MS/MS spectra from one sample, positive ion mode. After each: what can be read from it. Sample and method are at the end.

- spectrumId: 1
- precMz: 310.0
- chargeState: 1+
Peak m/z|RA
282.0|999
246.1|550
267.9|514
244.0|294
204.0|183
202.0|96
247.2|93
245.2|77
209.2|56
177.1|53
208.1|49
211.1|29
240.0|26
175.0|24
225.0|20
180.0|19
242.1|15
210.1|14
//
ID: Likely inorganic or metal-containing ion. A better scan would help confirm this. Retention time: 3356 s. Collision energy 35.

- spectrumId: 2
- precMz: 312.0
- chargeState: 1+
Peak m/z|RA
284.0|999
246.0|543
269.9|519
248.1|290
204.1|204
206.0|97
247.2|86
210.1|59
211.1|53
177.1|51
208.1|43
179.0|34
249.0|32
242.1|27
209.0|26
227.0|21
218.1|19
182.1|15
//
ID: Likely inorganic or metal-containing ion. A better scan would help confirm this. Retention time: 3356 s. Collision energy 35.

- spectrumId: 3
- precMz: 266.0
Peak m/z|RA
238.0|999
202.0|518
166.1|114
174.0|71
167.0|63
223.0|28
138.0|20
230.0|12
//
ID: Likely inorganic or metal-containing ion. A better scan would help confirm this. Retention time: 3357 s. Collision energy 35.

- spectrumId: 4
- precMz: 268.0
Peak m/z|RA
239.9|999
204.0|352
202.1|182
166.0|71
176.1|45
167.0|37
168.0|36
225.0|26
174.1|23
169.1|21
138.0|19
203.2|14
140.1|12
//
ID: Likely inorganic or metal-containing ion. A better scan would help confirm this. Retention time: 3357 s. Collision energy 35.

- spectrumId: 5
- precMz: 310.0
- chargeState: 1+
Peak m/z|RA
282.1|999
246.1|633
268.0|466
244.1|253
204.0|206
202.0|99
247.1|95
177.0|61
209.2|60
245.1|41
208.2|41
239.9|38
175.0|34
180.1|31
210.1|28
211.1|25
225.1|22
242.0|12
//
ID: Likely inorganic or metal-containing ion. A better scan would help confirm this. Retention time: 3358 s. Collision energy 35.

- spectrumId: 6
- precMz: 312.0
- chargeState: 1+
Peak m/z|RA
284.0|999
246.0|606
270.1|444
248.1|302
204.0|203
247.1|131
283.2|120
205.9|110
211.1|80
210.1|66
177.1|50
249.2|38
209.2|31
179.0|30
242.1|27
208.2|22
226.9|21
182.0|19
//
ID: Likely inorganic or metal-containing ion. A better scan would help confirm this. Retention time: 3358 s. Collision energy 35.

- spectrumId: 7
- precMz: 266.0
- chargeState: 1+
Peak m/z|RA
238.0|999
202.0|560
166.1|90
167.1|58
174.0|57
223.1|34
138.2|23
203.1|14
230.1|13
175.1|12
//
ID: Likely inorganic or metal-containing ion. A better scan would help confirm this. Retention time: 3358 s. Collision energy 35.

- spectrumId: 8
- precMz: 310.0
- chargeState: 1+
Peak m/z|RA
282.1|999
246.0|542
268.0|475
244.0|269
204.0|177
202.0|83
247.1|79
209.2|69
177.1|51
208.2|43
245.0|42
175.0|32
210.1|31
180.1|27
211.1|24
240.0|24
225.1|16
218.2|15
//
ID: Likely inorganic or metal-containing ion. A better scan would help confirm this. Retention time: 3359 s. Collision energy 35.

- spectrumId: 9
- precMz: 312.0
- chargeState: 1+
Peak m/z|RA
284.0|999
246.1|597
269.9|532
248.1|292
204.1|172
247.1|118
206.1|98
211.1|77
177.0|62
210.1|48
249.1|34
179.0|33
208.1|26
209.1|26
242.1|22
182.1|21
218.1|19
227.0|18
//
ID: Likely inorganic or metal-containing ion. A better scan would help confirm this. Retention time: 3360 s. Collision energy 35.

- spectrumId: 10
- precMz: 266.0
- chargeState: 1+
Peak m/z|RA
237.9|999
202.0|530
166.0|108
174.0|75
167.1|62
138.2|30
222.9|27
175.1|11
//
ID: Likely inorganic or metal-containing ion. A better scan would help confirm this. Retention time: 3360 s. Collision energy 35.

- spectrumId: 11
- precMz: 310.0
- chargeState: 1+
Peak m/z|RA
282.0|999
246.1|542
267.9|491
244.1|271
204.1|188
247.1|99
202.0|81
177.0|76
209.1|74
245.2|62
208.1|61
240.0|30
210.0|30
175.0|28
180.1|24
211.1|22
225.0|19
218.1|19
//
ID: Likely inorganic or metal-containing ion. A better scan would help confirm this. Retention time: 3361 s. Collision energy 35.

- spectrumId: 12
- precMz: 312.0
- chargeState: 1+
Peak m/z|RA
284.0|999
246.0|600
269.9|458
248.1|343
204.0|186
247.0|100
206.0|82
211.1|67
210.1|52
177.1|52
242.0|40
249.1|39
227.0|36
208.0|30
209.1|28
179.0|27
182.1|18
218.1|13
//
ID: Likely inorganic or metal-containing ion. A better scan would help confirm this. Retention time: 3361 s. Collision energy 35.

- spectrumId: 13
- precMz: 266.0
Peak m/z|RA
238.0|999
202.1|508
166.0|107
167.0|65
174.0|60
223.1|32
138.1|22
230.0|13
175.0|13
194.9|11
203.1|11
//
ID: Likely inorganic or metal-containing ion. A better scan would help confirm this. Retention time: 3362 s. Collision energy 35.

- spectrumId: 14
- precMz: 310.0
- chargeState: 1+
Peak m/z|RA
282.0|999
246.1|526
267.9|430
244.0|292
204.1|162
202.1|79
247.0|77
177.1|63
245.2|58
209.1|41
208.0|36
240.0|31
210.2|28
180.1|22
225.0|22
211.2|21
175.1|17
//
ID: Likely inorganic or metal-containing ion. A better scan would help confirm this. Retention time: 3362 s. Collision energy 35.

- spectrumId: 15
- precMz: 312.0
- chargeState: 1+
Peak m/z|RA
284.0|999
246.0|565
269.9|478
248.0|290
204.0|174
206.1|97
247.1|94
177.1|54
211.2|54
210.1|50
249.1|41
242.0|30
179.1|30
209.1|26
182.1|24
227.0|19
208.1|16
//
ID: Likely inorganic or metal-containing ion. A better scan would help confirm this. Retention time: 3363 s. Collision energy 35.

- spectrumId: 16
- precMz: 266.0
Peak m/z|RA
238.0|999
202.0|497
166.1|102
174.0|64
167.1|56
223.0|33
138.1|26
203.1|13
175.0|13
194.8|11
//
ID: Likely inorganic or metal-containing ion. A better scan would help confirm this. Retention time: 3363 s. Collision energy 35.

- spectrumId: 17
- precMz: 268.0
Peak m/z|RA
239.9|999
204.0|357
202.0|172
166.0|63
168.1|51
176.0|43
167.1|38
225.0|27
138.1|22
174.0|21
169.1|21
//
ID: Likely inorganic or metal-containing ion. A better scan would help confirm this. Retention time: 3363 s. Collision energy 35.

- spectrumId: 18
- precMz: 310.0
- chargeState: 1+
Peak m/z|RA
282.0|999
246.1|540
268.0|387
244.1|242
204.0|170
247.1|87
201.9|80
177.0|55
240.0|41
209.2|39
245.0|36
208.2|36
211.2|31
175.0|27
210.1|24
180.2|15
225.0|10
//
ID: Likely inorganic or metal-containing ion. A better scan would help confirm this. Retention time: 3364 s. Collision energy 35.

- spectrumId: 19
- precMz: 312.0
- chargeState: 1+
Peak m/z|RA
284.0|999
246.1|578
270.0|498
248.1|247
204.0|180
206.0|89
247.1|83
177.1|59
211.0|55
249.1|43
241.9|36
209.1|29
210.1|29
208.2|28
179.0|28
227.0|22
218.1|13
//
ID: Likely inorganic or metal-containing ion. A better scan would help confirm this. Retention time: 3364 s. Collision energy 35.

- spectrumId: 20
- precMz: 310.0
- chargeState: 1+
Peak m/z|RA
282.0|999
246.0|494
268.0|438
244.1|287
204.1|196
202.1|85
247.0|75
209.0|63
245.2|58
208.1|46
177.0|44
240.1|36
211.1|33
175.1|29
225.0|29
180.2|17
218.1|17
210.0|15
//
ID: Likely inorganic or metal-containing ion. A better scan would help confirm this. Retention time: 3365 s. Collision energy 35.

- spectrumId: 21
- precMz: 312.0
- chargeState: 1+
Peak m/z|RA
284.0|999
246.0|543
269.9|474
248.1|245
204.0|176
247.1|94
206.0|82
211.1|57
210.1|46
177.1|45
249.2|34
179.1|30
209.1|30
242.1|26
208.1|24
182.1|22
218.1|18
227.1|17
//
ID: Likely inorganic or metal-containing ion. Retention time: 3366 s. Collision energy 35.

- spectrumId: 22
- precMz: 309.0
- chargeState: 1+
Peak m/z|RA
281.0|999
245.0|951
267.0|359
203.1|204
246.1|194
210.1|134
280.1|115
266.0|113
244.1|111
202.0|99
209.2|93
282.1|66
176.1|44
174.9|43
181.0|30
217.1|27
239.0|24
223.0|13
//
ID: Likely inorganic or metal-containing ion. A better scan would help confirm this. Retention time: 3366 s. Collision energy 35.

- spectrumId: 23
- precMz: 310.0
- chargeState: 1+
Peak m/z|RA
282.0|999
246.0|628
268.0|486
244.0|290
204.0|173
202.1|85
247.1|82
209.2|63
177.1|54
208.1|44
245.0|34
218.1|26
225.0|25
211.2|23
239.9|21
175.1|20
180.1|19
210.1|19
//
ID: Likely inorganic or metal-containing ion. A better scan would help confirm this. Retention time: 3367 s. Collision energy 35.

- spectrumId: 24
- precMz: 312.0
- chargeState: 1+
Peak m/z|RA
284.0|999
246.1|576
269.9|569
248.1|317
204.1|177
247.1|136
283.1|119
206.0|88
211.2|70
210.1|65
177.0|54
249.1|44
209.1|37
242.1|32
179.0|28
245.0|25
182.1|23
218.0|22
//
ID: Likely inorganic or metal-containing ion. A better scan would help confirm this. Retention time: 3367 s. Collision energy 35.

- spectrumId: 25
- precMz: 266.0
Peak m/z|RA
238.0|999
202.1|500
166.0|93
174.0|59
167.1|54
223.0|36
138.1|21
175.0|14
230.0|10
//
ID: Likely inorganic or metal-containing ion. A better scan would help confirm this. Retention time: 3368 s. Collision energy 35.

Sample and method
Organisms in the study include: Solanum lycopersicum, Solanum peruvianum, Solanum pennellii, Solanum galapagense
Instrument: LTQ-FT (Thermo Fisher Scientific)
This injection: organism: Solanum lycopersicum; cultivar: Furikoma; tissue: fruit
Title: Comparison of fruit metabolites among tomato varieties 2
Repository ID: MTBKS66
